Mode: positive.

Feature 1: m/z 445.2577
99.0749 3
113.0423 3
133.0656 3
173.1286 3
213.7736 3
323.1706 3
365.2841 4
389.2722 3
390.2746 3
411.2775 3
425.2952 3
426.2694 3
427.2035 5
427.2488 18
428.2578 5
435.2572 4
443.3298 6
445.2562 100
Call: Tentative composition C24H38NaO6+. A better scan would help confirm this. RT = 334 s

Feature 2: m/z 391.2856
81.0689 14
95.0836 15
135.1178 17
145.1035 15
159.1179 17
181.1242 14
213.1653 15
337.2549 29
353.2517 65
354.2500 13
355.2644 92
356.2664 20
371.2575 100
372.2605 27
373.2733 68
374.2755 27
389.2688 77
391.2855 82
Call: The ion is C24H39O4+. RT = 334 s

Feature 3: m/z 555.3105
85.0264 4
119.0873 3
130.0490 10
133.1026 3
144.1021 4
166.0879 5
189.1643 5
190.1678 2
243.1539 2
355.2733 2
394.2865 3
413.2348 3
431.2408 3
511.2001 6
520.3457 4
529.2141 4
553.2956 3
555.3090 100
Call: Formula: undetermined. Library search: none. RT = 337 s

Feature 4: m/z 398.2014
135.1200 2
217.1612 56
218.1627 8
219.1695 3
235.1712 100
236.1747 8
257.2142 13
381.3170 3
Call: Tentative composition C20H32NO5S+. Estimated probability 0.67. RT = 339 s.
Assigned peaks: 257.2142 C15H29O3+

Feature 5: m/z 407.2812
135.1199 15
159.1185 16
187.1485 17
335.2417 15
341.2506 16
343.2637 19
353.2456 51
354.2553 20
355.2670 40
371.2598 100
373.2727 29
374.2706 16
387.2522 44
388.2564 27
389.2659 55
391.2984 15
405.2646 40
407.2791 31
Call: Likely formula C24H38O5 ([M+H]+, ion C24H39O5+). RT = 339 s

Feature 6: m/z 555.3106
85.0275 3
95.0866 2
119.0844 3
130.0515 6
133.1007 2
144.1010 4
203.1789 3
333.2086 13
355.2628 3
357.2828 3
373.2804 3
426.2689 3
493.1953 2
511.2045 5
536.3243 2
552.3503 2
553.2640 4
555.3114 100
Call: Neutral losses: C5H7NO3 to 426.2689. Low-mass fragments fit 95.0866 C7H11+. Formula: undetermined. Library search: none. RT = 339 s

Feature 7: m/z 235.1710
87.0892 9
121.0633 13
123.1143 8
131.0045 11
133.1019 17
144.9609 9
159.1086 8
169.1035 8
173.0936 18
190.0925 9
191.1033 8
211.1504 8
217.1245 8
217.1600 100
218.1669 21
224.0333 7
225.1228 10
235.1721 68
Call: Tentative composition C15H23O2+. Estimated probability 0.61. RT = 340 s.
Assigned peaks: 235.1721 C15H23O2+ precursor | 217.1600 C15H21O+ | 169.1035 C13H13+ | 133.1019 C10H13+

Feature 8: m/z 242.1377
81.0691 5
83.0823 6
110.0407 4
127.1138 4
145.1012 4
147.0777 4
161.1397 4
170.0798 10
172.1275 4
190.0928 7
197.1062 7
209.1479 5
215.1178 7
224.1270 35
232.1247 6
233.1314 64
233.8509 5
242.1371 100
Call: Neutral losses: H2O to 224.1270. Low-mass fragments fit 161.1397 C6H17N4O+. Formula: undetermined. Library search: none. RT = 349 s

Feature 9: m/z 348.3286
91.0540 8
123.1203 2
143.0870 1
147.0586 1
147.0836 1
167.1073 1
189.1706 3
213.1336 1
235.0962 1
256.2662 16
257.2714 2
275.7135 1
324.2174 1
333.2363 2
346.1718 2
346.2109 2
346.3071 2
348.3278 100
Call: Tentative composition C23H42NO+. Estimated probability 0.83. RT = 350 s.
Assigned peaks: 348.3278 C23H42NO+ precursor | 256.2662 C16H34NO+ | 143.0870 C11H11+ | 91.0540 C7H7+

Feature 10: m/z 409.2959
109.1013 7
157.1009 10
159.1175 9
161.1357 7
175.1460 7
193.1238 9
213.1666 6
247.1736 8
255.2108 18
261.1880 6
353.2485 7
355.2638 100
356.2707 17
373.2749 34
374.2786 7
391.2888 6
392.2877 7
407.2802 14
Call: Likely formula C24H40O5 ([M+H]+, ion C24H41O5+). Likely class: Steroids and steroid derivatives. Estimated probability 0.76. RT = 352 s.
Assigned peaks: 391.2888 C24H39O4+ | 373.2749 C24H37O3+ | 355.2638 C24H35O2+ | 261.1880 C17H25O2+ | 213.1666 C16H21+ | 193.1238 C12H17O2+ | 159.1175 C12H15+ | 157.1009 C12H13+ | 109.1013 C8H13+
Possible structures for C24H40O5 [M+H]+ (probability): 7% Muricholic acid, CC(CCC(=O)O)C1CCC2C3C(O)C(O)C4CC(O)CCC4(C)C3CCC12C | 3% CC(CCC(=O)O)C1CC(O)C2C3CCC4CC(O)CCC4(C)C3C(O)CC12C | 3% cholic acid, CC(CCC(=O)O)C1CCC2C3C(O)CC4CC(O)CCC4(C)C3CC(O)C12C | 87% none of these

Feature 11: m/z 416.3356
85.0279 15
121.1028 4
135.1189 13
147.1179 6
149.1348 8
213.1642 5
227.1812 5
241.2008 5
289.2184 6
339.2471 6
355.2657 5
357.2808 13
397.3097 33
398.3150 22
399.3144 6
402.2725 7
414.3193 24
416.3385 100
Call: Low-mass fragments fit 149.1348 C11H17+, 135.1189 C10H15+, 121.1028 C9H13+. Formula: undetermined. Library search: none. RT = 353 s

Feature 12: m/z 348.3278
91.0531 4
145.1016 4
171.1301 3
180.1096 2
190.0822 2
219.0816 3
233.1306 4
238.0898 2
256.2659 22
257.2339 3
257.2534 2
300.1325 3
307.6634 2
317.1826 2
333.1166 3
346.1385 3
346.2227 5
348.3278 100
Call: Tentative composition C23H42NO+. A better scan would help confirm this. RT = 353 s

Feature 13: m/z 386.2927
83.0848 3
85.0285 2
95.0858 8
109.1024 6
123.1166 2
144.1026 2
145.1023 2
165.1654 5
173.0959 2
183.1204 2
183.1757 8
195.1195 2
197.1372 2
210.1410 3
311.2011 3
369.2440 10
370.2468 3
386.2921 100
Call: Tentative composition C21H40NO5+. A better scan would help confirm this. Estimated probability 0.83. RT = 355 s.
Assigned peaks: 386.2921 C21H40NO5+ precursor | 195.1195 C15H15+ | 183.1757 C12H23O+ | 173.0959 C12H13O+ | 165.1654 C12H21+ | 145.1023 C11H13+ | 144.1026 C7H14NO2+ | 123.1166 C9H15+ | 109.1024 C8H13+ | 95.0858 C7H11+ | 85.0285 C4H5O2+ | 83.0848 C6H11+
Possible structures for C21H36O5 [M+NH4]+ (probability): 18% Carboprost, CCCCCC(C)(O)C=CC1C(O)CC(O)C1CC=CCCCC(=O)O | 82% none of these

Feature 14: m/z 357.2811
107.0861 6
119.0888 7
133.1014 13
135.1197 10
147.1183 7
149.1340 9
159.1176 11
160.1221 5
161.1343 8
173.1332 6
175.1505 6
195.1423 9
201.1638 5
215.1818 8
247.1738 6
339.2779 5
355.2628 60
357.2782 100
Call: The ion is C24H37O2+. RT = 355 s

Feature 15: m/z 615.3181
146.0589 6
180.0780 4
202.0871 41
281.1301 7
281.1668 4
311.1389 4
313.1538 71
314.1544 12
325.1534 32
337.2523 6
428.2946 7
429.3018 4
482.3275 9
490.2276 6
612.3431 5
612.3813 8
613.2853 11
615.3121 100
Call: Tentatively Urobilinogen, CCC1=C(C)C(Cc2[nH]c(Cc3[nH]c(CC4NC(=O)C(C)=C4CC)c(C)c3CCC(=O)O)c(CCC(=O)O)c2C)NC1=O (C33H44N4O6, [M+Na]+). Likely class: Tetrapyrroles and derivatives. A better scan would help confirm this. Estimated probability 0.68. RT = 359 s.
Assigned peaks: 615.3121 C33H44N4NaO6+ precursor | 482.3275 C30H44NO4+ | 146.0589 C7H9NNaO+
Possible structures for C33H44N4O6 [M+Na]+ (probability): 68% Urobilinogen, CCC1=C(C)C(Cc2[nH]c(Cc3[nH]c(CC4NC(=O)C(C)=C4CC)c(C)c3CCC(=O)O)c(CCC(=O)O)c2C)NC1=O | 7% CCC1=C(C)C(Cc2[nH]c(Cc3[nH]c(CC4NC(=O)C(CC)=C4C)c(C)c3CCC(=O)O)c(CCC(=O)O)c2C)NC1=O | 25% none of these

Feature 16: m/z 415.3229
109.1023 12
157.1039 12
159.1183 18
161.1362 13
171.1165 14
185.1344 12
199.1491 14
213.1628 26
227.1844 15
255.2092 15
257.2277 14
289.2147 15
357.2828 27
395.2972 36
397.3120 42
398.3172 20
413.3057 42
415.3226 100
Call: Tentative composition C27H43O3+. Likely class: Steroids and steroid derivatives. Estimated probability 0.83. RT = 359 s.
Assigned peaks: 415.3226 C27H43O3+ precursor | 397.3120 C27H41O2+ | 357.2828 C24H37O2+ | 289.2147 C19H29O2+ | 257.2277 C19H29+ | 255.2092 C19H27+ | 213.1628 C16H21+ | 199.1491 C15H19+ | 185.1344 C14H17+ | 171.1165 C13H15+ | 159.1183 C12H15+ | 157.1039 C12H13+ | 109.1023 C8H13+

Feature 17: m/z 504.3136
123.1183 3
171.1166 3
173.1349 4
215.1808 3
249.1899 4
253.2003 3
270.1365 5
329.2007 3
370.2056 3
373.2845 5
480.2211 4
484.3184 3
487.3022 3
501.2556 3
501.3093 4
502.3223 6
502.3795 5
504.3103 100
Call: The ion is C27H47NNaO4S+. Likely class: Steroids and steroid derivatives. This ion alone may not settle the call. Estimated probability 0.98. RT = 360 s.
Assigned peaks: 504.3103 C27H47NNaO4S+ precursor | 249.1899 C13H29O2S+ | 215.1808 C16H23+ | 123.1183 C9H15+

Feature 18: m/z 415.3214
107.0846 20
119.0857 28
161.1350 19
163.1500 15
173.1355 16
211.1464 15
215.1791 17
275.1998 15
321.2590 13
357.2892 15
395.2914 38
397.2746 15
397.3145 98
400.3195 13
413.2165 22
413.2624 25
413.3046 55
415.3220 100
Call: Tentative composition C27H43O3+. Estimated probability 0.86. RT = 360 s.
Assigned peaks: 415.3220 C27H43O3+ precursor | 397.3145 C27H41O2+ | 321.2590 C24H33+ | 275.1998 C18H27O2+ | 215.1791 C16H23+ | 173.1355 C13H17+ | 163.1500 C12H19+ | 161.1350 C12H17+ | 119.0857 C9H11+ | 107.0846 C8H11+

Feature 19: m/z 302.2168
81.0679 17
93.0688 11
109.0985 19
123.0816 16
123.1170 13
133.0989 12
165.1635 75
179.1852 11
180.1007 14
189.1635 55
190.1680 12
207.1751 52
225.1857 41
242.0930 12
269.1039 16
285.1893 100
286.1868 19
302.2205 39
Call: Tentative composition C16H32NO2S+. A better scan would help confirm this. Estimated probability 0.78. RT = 361 s.
Assigned peaks: 286.1868 C15H28NO2S+ | 285.1893 C16H29O2S+ | 225.1857 C14H25O2+ | 207.1751 C14H23O+ | 189.1635 C14H21+ | 165.1635 C12H21+ | 123.1170 C9H15+ | 123.0816 C8H11O+ | 93.0688 C7H9+

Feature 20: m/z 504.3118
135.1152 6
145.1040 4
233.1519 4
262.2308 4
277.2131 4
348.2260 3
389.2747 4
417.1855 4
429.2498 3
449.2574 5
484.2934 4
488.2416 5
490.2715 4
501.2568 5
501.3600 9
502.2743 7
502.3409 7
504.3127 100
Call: The ion is C27H47NNaO4S+. This ion alone may not settle the call. RT = 361 s

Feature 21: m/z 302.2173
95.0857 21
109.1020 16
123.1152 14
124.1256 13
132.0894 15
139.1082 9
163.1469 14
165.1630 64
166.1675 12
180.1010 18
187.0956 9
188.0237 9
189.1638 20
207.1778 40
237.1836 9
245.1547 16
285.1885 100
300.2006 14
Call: Tentative composition C16H32NO2S+. A better scan would help confirm this. Estimated probability 0.77. RT = 362 s.
Assigned peaks: 285.1885 C16H29O2S+ | 237.1836 C15H25O2+ | 207.1778 C14H23O+ | 189.1638 C14H21+ | 165.1630 C12H21+ | 109.1020 C8H13+ | 95.0857 C7H11+

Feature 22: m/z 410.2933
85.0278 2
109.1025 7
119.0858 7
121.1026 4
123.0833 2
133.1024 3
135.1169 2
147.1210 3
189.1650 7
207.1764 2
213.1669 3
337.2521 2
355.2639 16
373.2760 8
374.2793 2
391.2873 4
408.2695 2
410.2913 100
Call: Tentative composition C23H40NO5+. RT = 362 s

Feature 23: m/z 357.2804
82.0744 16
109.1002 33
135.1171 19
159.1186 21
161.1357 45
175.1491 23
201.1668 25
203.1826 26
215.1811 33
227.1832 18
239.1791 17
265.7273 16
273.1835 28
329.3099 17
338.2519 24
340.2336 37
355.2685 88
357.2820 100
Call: Tentative composition C24H37O2+. A better scan would help confirm this. Some main peaks are unassigned, so the spectrum may be mixed. RT = 366 s

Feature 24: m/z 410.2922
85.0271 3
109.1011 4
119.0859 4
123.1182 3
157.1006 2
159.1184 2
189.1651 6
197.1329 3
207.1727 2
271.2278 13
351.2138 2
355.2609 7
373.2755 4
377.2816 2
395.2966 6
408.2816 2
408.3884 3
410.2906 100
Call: Tentative composition C23H40NO5+. Estimated probability 0.65. RT = 367 s.
Assigned peaks: 410.2906 C23H40NO5+ precursor | 271.2278 C16H31O3+ | 197.1329 C15H17+ | 189.1651 C14H21+ | 159.1184 C12H15+ | 157.1006 C12H13+ | 123.1182 C9H15+ | 119.0859 C9H11+ | 109.1011 C8H13+ | 85.0271 C4H5O2+

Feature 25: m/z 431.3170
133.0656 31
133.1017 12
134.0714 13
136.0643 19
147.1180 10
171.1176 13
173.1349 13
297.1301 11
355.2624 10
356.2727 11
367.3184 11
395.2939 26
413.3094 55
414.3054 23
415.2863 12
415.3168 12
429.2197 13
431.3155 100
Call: Tentative composition C27H43O4+. Estimated probability 0.87. RT = 367 s.
Assigned peaks: 431.3155 C27H43O4+ precursor | 415.2863 C26H39O4+ | 413.3094 C27H41O3+ | 395.2939 C27H39O2+ | 355.2624 C24H35O2+ | 173.1349 C13H17+ | 171.1176 C13H15+ | 147.1180 C11H15+ | 133.1017 C10H13+ | 133.0656 C9H9O+

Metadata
Organism or sample type: Mus musculus
Mass spectrometer: maXis
Preparation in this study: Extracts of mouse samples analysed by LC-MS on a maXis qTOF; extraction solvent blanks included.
Model: MUP-uPA
Genotype: Rag1 knockout
Project: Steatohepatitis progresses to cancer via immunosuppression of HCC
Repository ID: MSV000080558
